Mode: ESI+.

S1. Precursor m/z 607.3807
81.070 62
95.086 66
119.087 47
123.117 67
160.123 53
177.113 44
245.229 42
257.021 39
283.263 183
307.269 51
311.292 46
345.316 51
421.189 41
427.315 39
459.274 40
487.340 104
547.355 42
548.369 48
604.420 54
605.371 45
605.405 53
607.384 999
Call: Neutral losses: C6H12O6 to 427.315. Small ions: 123.117 C9H15+, 95.086 C7H11+, 81.070 C6H9+. RT = 327 s

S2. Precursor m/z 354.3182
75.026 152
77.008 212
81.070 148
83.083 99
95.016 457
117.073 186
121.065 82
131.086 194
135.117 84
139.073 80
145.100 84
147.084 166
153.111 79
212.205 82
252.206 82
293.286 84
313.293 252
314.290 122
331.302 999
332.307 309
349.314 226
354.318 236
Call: Small ions: 135.117 C10H15+, 121.065 C8H9O+, 81.070 C6H9+. RT = 338 s

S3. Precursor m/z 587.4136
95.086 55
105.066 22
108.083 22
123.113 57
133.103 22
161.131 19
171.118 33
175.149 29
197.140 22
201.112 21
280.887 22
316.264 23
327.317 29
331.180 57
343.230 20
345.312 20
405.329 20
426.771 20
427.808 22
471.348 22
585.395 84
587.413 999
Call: Ion formula C30H60NaO9+; adduct and structure open. This ion alone may not settle the call. RT = 348 s

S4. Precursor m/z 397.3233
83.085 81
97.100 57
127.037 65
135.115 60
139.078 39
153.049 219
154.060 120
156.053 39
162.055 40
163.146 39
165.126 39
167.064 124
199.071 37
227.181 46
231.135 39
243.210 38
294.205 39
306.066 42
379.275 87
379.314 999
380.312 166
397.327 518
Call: Small ions: 97.100 C7H13+, 83.085 C6H11+. Candidate ion formulas, none certain: C24H46O2P+, score 0.13. RT = 351 s

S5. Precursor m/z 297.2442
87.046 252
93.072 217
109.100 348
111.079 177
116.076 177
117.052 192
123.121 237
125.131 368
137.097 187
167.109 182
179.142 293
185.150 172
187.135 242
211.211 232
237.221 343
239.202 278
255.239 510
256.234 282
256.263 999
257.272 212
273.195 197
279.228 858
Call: No confident match or formula. RT = 356 s

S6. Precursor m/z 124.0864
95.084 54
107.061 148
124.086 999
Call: Ion formula C6H10N3+; adduct and structure open. A better scan would help confirm this. RT = 356 s

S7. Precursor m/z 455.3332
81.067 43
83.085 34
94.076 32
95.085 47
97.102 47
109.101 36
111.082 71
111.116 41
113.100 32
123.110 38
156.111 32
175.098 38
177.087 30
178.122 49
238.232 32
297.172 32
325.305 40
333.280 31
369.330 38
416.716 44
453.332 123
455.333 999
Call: Neutral losses: C3H2O3 to 369.330. Small ions: 111.116 C8H15+, 109.101 C8H13+, 97.102 C7H13+, 83.085 C6H11+. RT = 363 s

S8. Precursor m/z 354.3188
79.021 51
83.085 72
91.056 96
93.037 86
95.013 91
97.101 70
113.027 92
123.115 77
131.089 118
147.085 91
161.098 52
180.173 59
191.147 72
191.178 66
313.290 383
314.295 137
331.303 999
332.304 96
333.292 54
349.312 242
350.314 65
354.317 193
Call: Small ions: 97.101 C7H13+, 95.013 C5H3O2+, 83.085 C6H11+. RT = 372 s

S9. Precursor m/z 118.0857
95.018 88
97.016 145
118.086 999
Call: Best ion formula, uncertain: C5H12NO2+. A better scan would help confirm this. RT = 384 s

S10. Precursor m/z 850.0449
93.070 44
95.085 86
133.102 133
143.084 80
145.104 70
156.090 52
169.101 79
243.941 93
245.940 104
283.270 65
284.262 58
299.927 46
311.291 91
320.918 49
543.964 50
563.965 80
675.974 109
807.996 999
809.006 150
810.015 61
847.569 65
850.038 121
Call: Neutral losses: C3H6 to 807.996. Small ions: 169.101 C13H13+, 95.085 C7H11+. RT = 406 s

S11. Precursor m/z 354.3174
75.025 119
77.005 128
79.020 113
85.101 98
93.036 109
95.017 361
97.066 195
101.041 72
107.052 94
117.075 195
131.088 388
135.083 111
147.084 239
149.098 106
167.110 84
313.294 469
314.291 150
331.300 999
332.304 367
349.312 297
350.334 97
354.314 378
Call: Small ions: 85.101 C6H13+. RT = 429 s

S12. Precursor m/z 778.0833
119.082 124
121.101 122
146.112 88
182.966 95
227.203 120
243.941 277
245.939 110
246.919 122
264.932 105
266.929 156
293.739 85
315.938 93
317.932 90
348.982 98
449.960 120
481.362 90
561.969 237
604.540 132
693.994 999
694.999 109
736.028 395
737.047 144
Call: Small ions: 121.101 C9H13+. RT = 470 s

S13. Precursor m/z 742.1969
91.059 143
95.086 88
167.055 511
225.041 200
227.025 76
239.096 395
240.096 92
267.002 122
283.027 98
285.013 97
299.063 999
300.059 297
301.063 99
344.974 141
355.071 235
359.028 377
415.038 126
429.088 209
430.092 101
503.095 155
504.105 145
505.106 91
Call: Likely siloxane background ion. Estimated probability 0.95. RT = 470 s

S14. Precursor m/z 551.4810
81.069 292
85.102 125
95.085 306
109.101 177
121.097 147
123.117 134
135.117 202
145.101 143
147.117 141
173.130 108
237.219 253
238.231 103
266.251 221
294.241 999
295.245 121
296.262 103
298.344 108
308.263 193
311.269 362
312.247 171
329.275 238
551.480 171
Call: Small ions: 147.117 C11H15+, 145.101 C11H13+, 135.117 C10H15+, 123.117 C9H15+, 109.101 C8H13+, 95.085 C7H11+, 85.102 C6H13+, 81.069 C6H9+. RT = 502 s

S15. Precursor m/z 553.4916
82.070 97
95.086 319 C7H11+
97.102 141
105.069 231 C8H9+
109.101 392 C8H13+
121.101 219 C9H13+
135.117 137 C10H15+
137.133 195
145.103 106
147.116 187 C11H15+
159.121 145
161.130 109
189.169 103
237.217 195
266.249 151 C17H32NO+
280.263 163 C18H34NO+
282.279 138 C18H36NO+
294.243 999 C18H32NO2+
308.257 532 C19H34NO2+
309.258 101
311.277 276
312.250 207
Call: Likely formula C33H64N2O4 ([M+H]+, ion C33H65N2O4+). A better scan would help confirm this. Estimated probability 0.73. RT = 502 s

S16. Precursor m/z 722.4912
147.119 57
251.048 151
292.298 103 C20H38N+
307.110 62
311.298 53
327.081 267
328.080 63
383.143 242
384.144 65
439.204 331 C26H32O4P+
440.212 87
495.266 811 C30H40O4P+
496.276 118 C30H41O4P+•
551.330 294 C34H48O4P+
607.388 217 C38H56O4P+
608.394 149 C38H57O4P+•
663.453 999 C42H64O4P+
664.452 430 C41H63NO4P+
665.465 134 C42H66O4P+
674.674 57
685.433 103
706.709 90
Call: Best ion formula, uncertain: C44H69NO5P+. Estimated probability 0.58. RT = 506 s

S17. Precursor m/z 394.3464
94.067 20
97.102 12 C7H13+
109.016 17
115.056 14
118.063 22
133.089 13
134.096 253 C9H12N+
135.100 39
215.182 19
241.188 14
250.160 14
251.161 20
278.206 13
308.235 13 C22H30N+
316.365 16
320.172 13
322.251 42 C23H32N+
323.262 52 C23H33N+•
337.277 16
375.450 16
379.322 16
394.346 999 precursor
Call: Tentatively DODPA, CC(C)(C)CC(C)(C)c1ccc(Nc2ccc(C(C)(C)CC(C)(C)C)cc2)cc1 (C28H43N, [M+H]+). Likely class: Benzene and substituted derivatives. Estimated probability 0.54. RT = 514 s.
Possible structures for C28H43N [M+H]+ (probability): DODPA, CC(C)(C)CC(C)(C)c1ccc(Nc2ccc(C(C)(C)CC(C)(C)C)cc2)cc1 (0.54); CCC(C)CC(C)(C)c1ccc(Nc2ccc(C(C)(C)CC(C)(C)C)cc2)cc1 (0.07); none of these (0.39)

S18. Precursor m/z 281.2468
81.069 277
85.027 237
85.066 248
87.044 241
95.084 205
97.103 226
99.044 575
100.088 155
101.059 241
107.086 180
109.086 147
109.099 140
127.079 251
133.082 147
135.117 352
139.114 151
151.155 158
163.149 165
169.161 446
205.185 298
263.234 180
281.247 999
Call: Ion formula C18H33O2+; adduct and structure open. RT = 521 s

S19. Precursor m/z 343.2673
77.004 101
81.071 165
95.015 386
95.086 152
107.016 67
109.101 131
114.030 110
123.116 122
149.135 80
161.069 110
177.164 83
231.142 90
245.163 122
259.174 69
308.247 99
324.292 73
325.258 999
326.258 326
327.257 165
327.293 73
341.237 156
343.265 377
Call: Neutral losses: H2O to 325.258. Small ions: 109.101 C8H13+, 95.086 C7H11+. RT = 522 s

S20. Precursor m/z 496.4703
83.084 84
86.062 61
95.088 150
97.104 188
109.102 73
121.103 123
128.106 59
149.126 87
150.139 78
219.207 127
225.220 93 C15H29O+
237.222 337 C16H29O+
238.231 138
254.248 999 C16H32NO+
255.249 250
268.261 230
272.256 430 C16H34NO2+
273.261 189
286.274 104 C17H36NO2+
475.392 66
493.859 64
496.473 67 precursor
Call: Best ion formula, uncertain: C31H62NO3+. Estimated probability 0.56. RT = 539 s

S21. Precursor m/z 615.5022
77.005 116 C2H5OS+
81.070 51 C6H9+
85.103 176
95.087 105
97.104 73
99.117 73 C7H15+
105.000 999 C3H5O2S+
107.015 52
111.115 67
123.012 338
123.120 86
149.132 63 C11H17+
178.027 52
203.176 54
264.275 116
273.190 114 C15H29O2S+
345.215 149
346.207 57
429.266 72
429.306 147
447.323 99
615.502 635 precursor
Call: Best ion formula, uncertain: C36H71O5S+. Estimated probability 0.57. RT = 547 s

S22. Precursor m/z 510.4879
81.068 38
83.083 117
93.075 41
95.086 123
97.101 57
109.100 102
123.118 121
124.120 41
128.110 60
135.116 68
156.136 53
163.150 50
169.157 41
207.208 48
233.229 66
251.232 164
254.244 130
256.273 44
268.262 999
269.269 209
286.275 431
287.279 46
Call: Small ions: 135.116 C10H15+, 97.101 C7H13+, 95.086 C7H11+. Candidate ion formulas, none certain: C32H64NO3+, score 0.48. RT = 555 s

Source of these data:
Mass spectrometer: maXis
Run type: blank
Data set: AMG 500 09202016
Tags: Fecal, American Gut, Vegetarian, Carnivore
